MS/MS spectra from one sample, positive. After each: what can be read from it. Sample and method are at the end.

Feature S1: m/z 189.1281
	174.104/1.00 "C12H14O+•"
	159.081/0.97 "C11H11O+ (C2H6 lost)"
	145.063/0.33
	175.105/0.28
	189.129/0.27 "precursor"
	160.084/0.24
	160.044/0.13
	119.089/0.11
	91.052/0.11
	98.971/0.10
	160.908/0.10
	144.055/0.10
	147.080/0.10 "C10H11O+ (C3H6 lost)"
	148.081/0.09
Ion formula probably C13H17O+. Confidence 0.80. Retention time: 9.2 min.
Possible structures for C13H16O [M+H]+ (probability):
- 2,2,6,7-tetramethylchromene, Cc1cc2c(cc1C)OC(C)(C)C=C2: 0.14
- 4-ethyl-8-methoxy-1,2-dihydronaphthalene, CCC1=CCCc2c(OC)cccc21: 0.11
- none of these: 0.75

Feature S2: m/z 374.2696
	123.044/1.00 "C7H7O2+"
	374.267/0.74 "precursor"
	301.179/0.26 "C19H25O3+ (C4H11N lost)"
	124.048/0.25
	163.075/0.22 "C10H11O2+"
	149.058/0.21
	145.065/0.13 "C10H9O+"
	217.116/0.13
	131.050/0.11
	201.167/0.11
	107.051/0.11
	188.150/0.10
	173.096/0.10 "C12H13O+"
	224.019/0.10
Ion formula probably C23H36NO3+. Confidence 0.90. Retention time: 9.3 min.

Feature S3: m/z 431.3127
	273.222/1.00 "C19H29O+ (C3H14N2O5 lost)"
	255.210/0.99 "C19H27+ (C3H16N2O6 lost)"
	145.061/0.51 "C5H9N2O3+"
	147.117/0.28 "C11H15+"
	189.128/0.28 "C13H17O+"
	161.133/0.26 "C12H17+"
	149.095/0.25 "C10H13O+"
	165.091/0.21 "C10H13O2+"
	159.117/0.20 "C12H15+"
	271.203/0.19 "C14H27N2O3+ (C8H16O3 lost)"
	135.116/0.19 "C10H15+"
	274.225/0.19
	415.317/0.18
	145.101/0.18 "C11H13+"
Likely formula C22H42N2O6 ([M+H]+, ion C22H43N2O6+). This scan alone may not settle the call. Confidence 0.86. Retention time: 9.3 min.
Possible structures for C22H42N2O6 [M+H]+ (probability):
- N-3-hydroxy-13-methyl-hexadecanoyl glycyl-serine, CC(C)CCCCCCCCCCCC(O)CC(=O)NCC(=O)NC(CO)C(=O)O: 0.24
- CCCCCCCCCCCCCCC(O)CC(=O)NCC(=O)NC(CO)C(=O)O (in silico): 0.04
- none of these: 0.72

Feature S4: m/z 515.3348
	515.335/1.00 "precursor"
	497.323/0.48 "C29H46NaO5+ (H2O lost)"
	498.328/0.10
	479.311/0.07
	207.093/0.04
	455.316/0.03
	513.356/0.03
	222.057/0.03
	499.342/0.03
	225.169/0.02
	175.154/0.02
	233.161/0.02
	107.082/0.02
	219.133/0.02
Ion formula probably C29H48NaO6+. Confidence 0.80. Retention time: 9.4 min.

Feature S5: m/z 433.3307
	273.222/1.00 "C19H29O+ (C8H16O3 lost)"
	255.212/0.72 "C19H27+ (C8H18O4 lost)"
	165.090/0.46 "C10H13O2+"
	161.133/0.43 "C12H17+"
	274.226/0.32
	147.115/0.32
	256.214/0.26
	397.311/0.21 "C27H41O2+ (2 H2O lost)"
	415.320/0.20 "C27H43O3+ (H2O lost)"
	433.330/0.19 "precursor"
	175.151/0.17
	272.211/0.16
	145.099/0.16
	105.070/0.15 "C8H9+"
Likely formula C27H44O4 ([M+H]+, ion C27H45O4+). Confidence 0.90. Retention time: 9.4 min.

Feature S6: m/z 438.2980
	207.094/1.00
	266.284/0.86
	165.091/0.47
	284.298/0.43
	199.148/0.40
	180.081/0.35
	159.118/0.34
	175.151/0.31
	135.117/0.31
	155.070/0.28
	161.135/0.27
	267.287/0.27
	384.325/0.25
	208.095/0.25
Ion formula C21H45NO6P+; adduct and structure open. This scan alone may not settle the call. Retention time: 9.4 min.

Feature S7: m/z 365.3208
	211.150/1.00 "C16H19+ (C11H22 lost)"
	170.108/0.51 "C13H14+•"
	171.118/0.48
	283.242/0.45 "C21H31+ (C6H10 lost)"
	169.101/0.39 "C13H13+ (C14H28 lost)"
	365.324/0.35 "precursor"
	252.187/0.35 "C19H24+•"
	155.086/0.27 "C12H11+"
	184.124/0.27 "C14H16+•"
	297.259/0.24 "C22H33+ (C5H8 lost)"
	309.259/0.23 "C23H33+ (C4H8 lost)"
	237.164/0.21 "C18H21+ (C9H20 lost)"
	210.141/0.20 "C16H18+•"
	129.071/0.19 "C10H9+"
Ion formula probably C27H41+. Confidence 0.75. Retention time: 9.4 min.
Possible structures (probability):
- Cc1cc2c(c3c1C(C(C)CCCC(C)C)CC3)CCC1CC(O)CCC21C as [M+H-H2O]+: 0.09
- Cc1c2c(cc3c1CCC1(C)C3CCC1C(C)CCCC(C)C)C=CCC2 as [M+H]+: 0.05
- none of these: 0.86

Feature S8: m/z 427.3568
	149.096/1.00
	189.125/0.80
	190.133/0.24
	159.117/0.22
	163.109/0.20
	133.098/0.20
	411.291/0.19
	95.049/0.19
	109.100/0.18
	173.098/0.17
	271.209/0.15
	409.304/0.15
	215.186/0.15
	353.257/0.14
Ion formula probably C29H47O2+. Some main peaks are unassigned, so the spectrum may be mixed. Retention time: 9.5 min.

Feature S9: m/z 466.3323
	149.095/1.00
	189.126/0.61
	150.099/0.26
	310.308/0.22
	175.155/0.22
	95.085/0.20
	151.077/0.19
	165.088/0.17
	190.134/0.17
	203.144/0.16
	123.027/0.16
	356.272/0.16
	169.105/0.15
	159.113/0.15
Ion formula probably C30H44NO3+. Retention time: 9.6 min.

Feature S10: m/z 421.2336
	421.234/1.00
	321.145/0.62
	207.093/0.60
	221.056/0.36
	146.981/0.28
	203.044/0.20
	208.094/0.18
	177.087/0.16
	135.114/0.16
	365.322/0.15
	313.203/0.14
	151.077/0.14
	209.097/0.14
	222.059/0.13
[M+Na]+ of C18H39O7P; best candidate, uncertain: Tri(butoxyethyl)phosphate, CCCCOCCOP(=O)(OCCOCCCC)OCCOCCCC. Retention time: 9.6 min.

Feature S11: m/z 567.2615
	539.266/1.00 "C32H35N4O4+ (CO lost)"
	165.090/0.76 "C10H13O2+"
	567.261/0.69 "precursor"
	540.264/0.42
	521.253/0.32 "C32H33N4O3+ (CH2O2 lost)"
	297.123/0.30 "C17H17N2O3+"
	255.150/0.26 "C16H19N2O+"
	523.250/0.24 "C32H33N3O4+•"
	495.275/0.23 "C31H35N4O2+ (C2O3 lost)"
	549.248/0.21 "C33H33N4O4+ (H2O lost)"
	279.109/0.19 "C12H15N4O4+"
	362.182/0.19 "C19H26N2O5+•"
	427.350/0.18
	465.234/0.17
Ion formula probably C33H35N4O5+. Confidence 0.84. Retention time: 9.7 min.

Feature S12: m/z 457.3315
	149.096/1.00 "C10H13O+"
	457.333/0.23 "precursor"
	150.100/0.12
	165.092/0.06 "C10H13O2+"
	175.148/0.05 "C13H19+"
	135.118/0.05 "C10H15+"
	189.162/0.04
	131.082/0.04
	177.164/0.04
	317.210/0.04
	121.101/0.03
	263.164/0.03
	217.158/0.03
	291.200/0.03
Ion formula probably C29H45O4+. Confidence 0.79. Retention time: 9.8 min.

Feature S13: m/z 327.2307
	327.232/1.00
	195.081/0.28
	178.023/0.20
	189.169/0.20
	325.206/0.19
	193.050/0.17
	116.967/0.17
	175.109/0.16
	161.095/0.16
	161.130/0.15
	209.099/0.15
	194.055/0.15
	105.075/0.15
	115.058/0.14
Ion formula probably C20H32NaO2+. This scan alone may not settle the call. Some main peaks are unassigned, so the spectrum may be mixed. Retention time: 9.9 min.

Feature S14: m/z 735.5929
	301.142/1.00 "C18H21O4+"
	359.295/0.78 "C24H39O2+"
	455.314/0.52 "C29H43O4+"
	360.298/0.19
	302.146/0.19
	456.317/0.18
	323.273/0.18 "C24H35+"
	195.138/0.14 "C12H19O2+"
	135.118/0.12
	341.284/0.11 "C24H37O+"
	149.134/0.11
	249.185/0.10 "C16H25O2+"
	263.202/0.09 "C17H27O2+"
	163.147/0.09 "C12H19+"
Ion formula probably C48H79O5+. Confidence 0.52. Retention time: 10.0 min.
Possible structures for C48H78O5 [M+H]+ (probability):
- CC(CCC(=O)OC1CCC2(C)C(CCC3C2CCC2(C)C(C(C)CCC(=O)O)CCC32)C1)C1CCC2C3CCC4CC(O)CCC4(C)C3CCC12C: 0.11
- none of these: 0.89

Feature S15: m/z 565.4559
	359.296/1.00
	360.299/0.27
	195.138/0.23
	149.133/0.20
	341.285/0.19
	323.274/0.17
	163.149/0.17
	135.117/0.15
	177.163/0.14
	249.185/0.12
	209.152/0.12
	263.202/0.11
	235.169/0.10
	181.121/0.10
By mass alone: 163.149 C12H19+, 149.133 C11H17+, 135.117 C10H15+. Retention time: 10.0 min.

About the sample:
Organism: Homo sapiens
Mass spectrometer: maXis
Study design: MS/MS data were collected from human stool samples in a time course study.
Method: maXis instrument, MS/MS
Material: stool
Data set: Human Stool Study from Human Stool
